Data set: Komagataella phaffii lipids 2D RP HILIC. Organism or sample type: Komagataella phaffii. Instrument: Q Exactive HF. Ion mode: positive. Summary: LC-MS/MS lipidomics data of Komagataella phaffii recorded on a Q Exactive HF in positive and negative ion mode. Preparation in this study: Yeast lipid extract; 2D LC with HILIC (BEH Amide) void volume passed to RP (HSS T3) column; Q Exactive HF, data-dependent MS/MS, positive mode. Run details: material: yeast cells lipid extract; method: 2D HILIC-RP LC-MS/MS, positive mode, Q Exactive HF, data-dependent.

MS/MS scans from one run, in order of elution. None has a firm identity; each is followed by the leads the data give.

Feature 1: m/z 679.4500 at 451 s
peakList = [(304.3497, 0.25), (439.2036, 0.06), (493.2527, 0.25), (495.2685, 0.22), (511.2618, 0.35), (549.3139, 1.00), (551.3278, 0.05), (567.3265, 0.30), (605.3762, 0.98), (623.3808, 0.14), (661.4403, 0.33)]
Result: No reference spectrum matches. Candidate ion formulas, none certain: C32H63N4O11+ (score 0.09, explains 79%). Losses from the precursor: H2O to 661.4403.

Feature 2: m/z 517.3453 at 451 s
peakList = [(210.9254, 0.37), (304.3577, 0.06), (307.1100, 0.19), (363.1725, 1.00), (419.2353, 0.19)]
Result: Best ion formula, uncertain: C31H50O4P+.
Ranked candidates for C31H49O4P [M+H]+: 0.12 CC(C)OP(=O)(Oc1ccc(C(C)(C)C)cc1C(C)(C)C)Oc1ccc(C(C)(C)C)cc1C(C)(C)C (in silico); 0.88 other
Assigned peaks: 307.1100 C16H20O4P+; 363.1725 C20H28O4P+ (loss of C11H22); 419.2353 C24H36O4P+ (loss of C7H14)

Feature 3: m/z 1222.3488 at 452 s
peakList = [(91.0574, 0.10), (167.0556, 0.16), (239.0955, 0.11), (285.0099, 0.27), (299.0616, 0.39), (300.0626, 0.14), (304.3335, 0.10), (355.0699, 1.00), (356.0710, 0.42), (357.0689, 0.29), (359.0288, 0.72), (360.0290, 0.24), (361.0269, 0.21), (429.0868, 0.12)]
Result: Reads as siloxane background ion.

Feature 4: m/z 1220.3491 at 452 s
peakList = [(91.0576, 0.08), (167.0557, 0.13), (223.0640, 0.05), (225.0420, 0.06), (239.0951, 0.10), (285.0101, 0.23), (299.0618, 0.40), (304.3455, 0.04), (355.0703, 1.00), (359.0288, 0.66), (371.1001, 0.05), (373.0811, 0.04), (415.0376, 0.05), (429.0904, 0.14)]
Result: Reads as siloxane background ion.

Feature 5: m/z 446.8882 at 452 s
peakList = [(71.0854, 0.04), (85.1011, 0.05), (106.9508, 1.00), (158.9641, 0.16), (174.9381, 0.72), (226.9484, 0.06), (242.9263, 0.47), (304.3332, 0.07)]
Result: Reads as inorganic or metal-containing ion.

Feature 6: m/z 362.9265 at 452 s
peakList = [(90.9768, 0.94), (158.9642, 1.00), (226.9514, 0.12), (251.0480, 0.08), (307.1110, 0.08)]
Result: Probably not a sample metabolite as such: salt cluster ion, C5H5O10Na6+.

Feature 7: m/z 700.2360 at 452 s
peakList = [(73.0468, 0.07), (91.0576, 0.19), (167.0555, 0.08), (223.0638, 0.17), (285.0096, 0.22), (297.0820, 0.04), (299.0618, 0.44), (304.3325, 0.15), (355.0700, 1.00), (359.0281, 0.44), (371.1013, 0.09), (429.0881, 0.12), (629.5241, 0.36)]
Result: Reads as siloxane background ion.

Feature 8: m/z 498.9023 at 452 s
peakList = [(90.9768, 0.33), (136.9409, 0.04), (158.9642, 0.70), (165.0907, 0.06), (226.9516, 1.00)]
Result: Reads as inorganic or metal-containing ion.

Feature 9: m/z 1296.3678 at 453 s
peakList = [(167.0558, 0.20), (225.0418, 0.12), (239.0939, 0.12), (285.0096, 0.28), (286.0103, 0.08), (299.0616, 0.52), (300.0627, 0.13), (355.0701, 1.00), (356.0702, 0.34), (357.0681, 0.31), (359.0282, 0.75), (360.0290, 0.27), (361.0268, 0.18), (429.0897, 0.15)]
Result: Reads as siloxane background ion.

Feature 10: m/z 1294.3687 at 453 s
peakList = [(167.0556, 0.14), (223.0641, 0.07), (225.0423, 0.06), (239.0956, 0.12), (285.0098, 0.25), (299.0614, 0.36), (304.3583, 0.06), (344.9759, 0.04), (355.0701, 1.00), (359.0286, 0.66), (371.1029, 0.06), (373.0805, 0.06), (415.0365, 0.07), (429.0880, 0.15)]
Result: Reads as siloxane background ion.

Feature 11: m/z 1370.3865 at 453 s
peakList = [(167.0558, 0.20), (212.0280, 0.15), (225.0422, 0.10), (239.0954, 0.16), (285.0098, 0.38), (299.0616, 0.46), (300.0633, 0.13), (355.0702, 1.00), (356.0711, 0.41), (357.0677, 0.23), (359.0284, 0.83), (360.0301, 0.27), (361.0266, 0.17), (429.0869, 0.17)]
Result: Reads as siloxane background ion.

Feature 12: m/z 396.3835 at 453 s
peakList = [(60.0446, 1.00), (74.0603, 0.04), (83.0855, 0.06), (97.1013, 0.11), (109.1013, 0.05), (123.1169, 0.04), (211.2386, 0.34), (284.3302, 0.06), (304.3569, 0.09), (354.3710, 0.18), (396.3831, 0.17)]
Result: Best ion formula, uncertain: C25H50NO2+.
Assigned peaks: 60.0446 C2H6NO+; 74.0603 C3H8NO+; 83.0855 C6H11+; 97.1013 C7H13+; 109.1013 C8H13+; 123.1169 C9H15+; 284.3302 C19H42N+ (loss of C6H8O2); 396.3831 C25H50NO2+ (precursor)

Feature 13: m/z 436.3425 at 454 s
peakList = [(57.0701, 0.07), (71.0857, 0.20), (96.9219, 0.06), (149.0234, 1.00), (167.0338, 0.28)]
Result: Ion C26H46NO4+, likely [M+NH4]+ of C26H42O4; structure open.
Ranked candidates for C26H42O4 [M+NH4]+: 0.11 Dinonyl phthalate, CCCCCCCCCOC(=O)c1ccccc1C(=O)OCCCCCCCCC; 0.05 Octyl decyl phthalate, CCCCCCCCCCOC(=O)c1ccccc1C(=O)OCCCCCCCC; 0.04 1-O-heptyl 2-O-undecyl benzene-1,2-dicarboxylate, CCCCCCCCCCCOC(=O)c1ccccc1C(=O)OCCCCCCC; 0.03 bis(2-ethylheptyl) benzene-1,2-dicarboxylate, CCCCCC(CC)COC(=O)c1ccccc1C(=O)OCC(CC)CCCCC; 0.77 other
Assigned peaks: 57.0701 C4H9+; 71.0857 C5H11+; 149.0234 C8H5O3+; 167.0338 C8H7O4+

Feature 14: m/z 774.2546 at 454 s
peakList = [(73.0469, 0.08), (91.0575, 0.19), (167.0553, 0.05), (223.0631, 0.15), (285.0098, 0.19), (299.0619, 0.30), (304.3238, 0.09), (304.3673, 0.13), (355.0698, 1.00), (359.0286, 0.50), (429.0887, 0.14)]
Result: Reads as siloxane background ion.

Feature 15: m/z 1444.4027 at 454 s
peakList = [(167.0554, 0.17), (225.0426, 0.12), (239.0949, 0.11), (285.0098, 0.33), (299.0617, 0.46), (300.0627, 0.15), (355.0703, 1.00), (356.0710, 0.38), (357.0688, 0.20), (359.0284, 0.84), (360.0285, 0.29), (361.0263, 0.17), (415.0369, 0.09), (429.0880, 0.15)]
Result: Reads as siloxane background ion.

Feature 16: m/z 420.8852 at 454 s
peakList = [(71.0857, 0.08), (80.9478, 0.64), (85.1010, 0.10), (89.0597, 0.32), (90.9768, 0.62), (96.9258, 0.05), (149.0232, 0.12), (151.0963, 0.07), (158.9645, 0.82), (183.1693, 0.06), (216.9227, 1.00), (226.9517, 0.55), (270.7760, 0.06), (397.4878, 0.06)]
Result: Reads as inorganic or metal-containing ion.

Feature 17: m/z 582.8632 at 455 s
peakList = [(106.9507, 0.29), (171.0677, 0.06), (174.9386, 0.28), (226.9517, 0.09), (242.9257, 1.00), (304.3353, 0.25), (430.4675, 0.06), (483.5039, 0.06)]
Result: Reads as inorganic or metal-containing ion.

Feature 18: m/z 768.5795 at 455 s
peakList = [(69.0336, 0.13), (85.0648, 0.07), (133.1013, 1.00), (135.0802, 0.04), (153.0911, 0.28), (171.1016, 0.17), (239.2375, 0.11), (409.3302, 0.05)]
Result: Ion C47H78NO7+, likely [M+NH4]+ of C47H74O7; structure open.
Ranked candidates for C47H74O7 [M+NH4]+: 0.08 CCCCCCCCCCCCCCCCCC(=O)OCC(O)C1OC(c2ccc(CCC)cc2)OC2C(CCC)OC(c3ccc(CCC)cc3)OC12 (in silico); 0.05 CCCCCCCCCCCCCCCCCC(=O)OC(CO)C1OC(c2ccc(CCC)cc2)OC2C(CCC)OC(c3ccc(CCC)cc3)OC12 (in silico); 0.87 other
Assigned peaks: 69.0336 C4H5O+; 85.0648 C5H9O+; 133.1013 C10H13+; 135.0802 C9H11O+; 153.0911 C9H13O2+; 171.1016 C9H15O3+; 239.2375 C16H31O+; 409.3302 C25H45O4+

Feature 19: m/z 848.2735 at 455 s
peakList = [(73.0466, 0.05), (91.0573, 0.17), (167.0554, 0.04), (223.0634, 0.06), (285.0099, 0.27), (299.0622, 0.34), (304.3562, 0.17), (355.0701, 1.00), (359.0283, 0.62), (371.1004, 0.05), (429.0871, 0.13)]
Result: Reads as siloxane background ion.

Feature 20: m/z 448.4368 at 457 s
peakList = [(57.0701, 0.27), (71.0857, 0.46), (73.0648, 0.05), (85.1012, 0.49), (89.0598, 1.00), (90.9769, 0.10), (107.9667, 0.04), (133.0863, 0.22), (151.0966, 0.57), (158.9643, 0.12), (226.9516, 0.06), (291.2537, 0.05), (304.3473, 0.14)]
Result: Ion C26H58NO4+, likely [M+NH4]+ of C26H54O4; structure open.
Ranked candidates for C26H54O4 [M+NH4]+: 0.49 2-[2-(2-icosoxyethoxy)ethoxy]ethanol, CCCCCCCCCCCCCCCCCCCCOCCOCCOCCO; 0.07 1-[2-[2-(2-decoxyethoxy)ethoxy]ethoxy]decane, CCCCCCCCCCOCCOCCOCCOCCCCCCCCCC; 0.05 CC(C)CCCC(C)CCOCCOCCOCCOCCC(C)CCCC(C)C; 0.05 CC(C)CCCC(C)CCCC(C)CCCC(C)CCOCCOCCOCCO; 0.34 other
Assigned peaks: 57.0701 C4H9+; 71.0857 C5H11+; 73.0648 C4H9O+; 85.1012 C6H13+; 151.0966 C6H15O4+; 291.2537 C16H35O4+ (loss of C10H23N)

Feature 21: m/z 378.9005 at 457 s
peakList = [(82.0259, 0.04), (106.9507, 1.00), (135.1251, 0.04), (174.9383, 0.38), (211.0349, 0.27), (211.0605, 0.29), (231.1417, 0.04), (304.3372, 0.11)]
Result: Reads as inorganic or metal-containing ion. This scan alone may not settle the call.

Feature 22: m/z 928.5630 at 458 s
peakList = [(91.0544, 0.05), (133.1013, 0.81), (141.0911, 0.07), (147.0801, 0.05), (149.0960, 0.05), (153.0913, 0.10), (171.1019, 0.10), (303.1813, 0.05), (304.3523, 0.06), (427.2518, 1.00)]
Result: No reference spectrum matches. Formula: undetermined. By mass alone: 171.1019 C9H15O3+, 133.1013 C10H13+, 91.0544 C7H7+.

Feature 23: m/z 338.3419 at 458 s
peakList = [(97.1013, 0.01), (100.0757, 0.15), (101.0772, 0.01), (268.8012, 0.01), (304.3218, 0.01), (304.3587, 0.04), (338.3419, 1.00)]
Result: Best ion formula, uncertain: C22H44NO+.
Ranked candidates for C22H43NO [M+H]+: 0.17 4-[(Z)-octadec-9-enyl]morpholine, CCCCCCCCC=CCCCCCCCCN1CCOCC1; 0.83 other
Assigned peaks: 97.1013 C7H13+; 100.0757 C5H10NO+; 338.3419 C22H44NO+ (precursor)

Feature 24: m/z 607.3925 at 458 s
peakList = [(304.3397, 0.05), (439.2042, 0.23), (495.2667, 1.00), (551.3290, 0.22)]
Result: Ion C38H56O4P+, likely [M+H]+ of C38H55O4P; structure open. Class: Organic phosphoric acids and derivatives.
Ranked candidates for C38H55O4P [M+H]+: 0.16 CC(C)(C)c1ccc(OP(=O)(Oc2ccc(C(C)(C)C)cc2C(C)(C)C)Oc2ccc(C(C)(C)C)cc2C(C)(C)C)cc1 (in silico); 0.04 (2-tert-butylphenyl) bis(2,4-ditert-butylphenyl) phosphate, CC(C)(C)c1ccc(OP(=O)(Oc2ccccc2C(C)(C)C)Oc2ccc(C(C)(C)C)cc2C(C)(C)C)c(C(C)(C)C)c1; 0.80 other
Assigned peaks: 439.2042 C26H32O4P+ (loss of C12H24); 495.2667 C30H40O4P+ (loss of C8H16); 551.3290 C34H48O4P+ (loss of C4H8)

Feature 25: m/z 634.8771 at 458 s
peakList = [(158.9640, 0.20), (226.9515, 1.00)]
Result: Reads as inorganic or metal-containing ion.

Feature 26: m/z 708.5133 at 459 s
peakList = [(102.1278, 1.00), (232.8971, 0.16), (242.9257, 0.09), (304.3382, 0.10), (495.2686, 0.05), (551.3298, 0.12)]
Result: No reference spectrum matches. Candidate ion formulas, none certain: C51H66NO+ (score 0.11, explains 48%). By mass alone: 102.1278 C6H16N+.

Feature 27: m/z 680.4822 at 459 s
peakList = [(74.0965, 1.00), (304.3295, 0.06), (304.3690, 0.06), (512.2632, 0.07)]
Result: Best ion formula, uncertain: C42H67NO4P+. Class: Organic phosphoric acids and derivatives. This scan alone may not settle the call.

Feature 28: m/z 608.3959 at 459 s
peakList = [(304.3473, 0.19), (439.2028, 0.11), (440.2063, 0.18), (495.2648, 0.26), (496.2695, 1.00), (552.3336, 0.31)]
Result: Best ion formula, uncertain: C38H56O4P+. What was isolated is the M+1 isotope of that ion.

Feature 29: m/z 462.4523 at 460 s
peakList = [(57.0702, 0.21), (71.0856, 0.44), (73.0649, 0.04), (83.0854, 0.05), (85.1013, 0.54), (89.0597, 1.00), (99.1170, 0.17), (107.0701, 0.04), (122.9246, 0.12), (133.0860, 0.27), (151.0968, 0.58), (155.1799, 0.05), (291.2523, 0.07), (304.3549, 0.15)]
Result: Ion C27H60NO4+, likely [M+NH4]+ of C27H56O4; structure open. Class: Organooxygen compounds.
Ranked candidates for C27H56O4 [M+NH4]+: 0.30 2-[2-(2-henicosoxyethoxy)ethoxy]ethanol, CCCCCCCCCCCCCCCCCCCCCOCCOCCOCCO; 0.12 1-[2-[2-(2-octoxyethoxy)ethoxy]ethoxy]tridecane, CCCCCCCCCCCCCOCCOCCOCCOCCCCCCCC; 0.03 CCCCCCCCCCCCOCCOCCOCCOCCCCCCCCC (in silico); 0.55 other
Assigned peaks: 57.0702 C4H9+; 71.0856 C5H11+; 73.0649 C4H9O+; 83.0854 C6H11+; 85.1013 C6H13+; 99.1170 C7H15+; 107.0701 C4H11O3+; 151.0968 C6H15O4+; 155.1799 C11H23+; 291.2523 C16H35O4+ (loss of C11H25N)
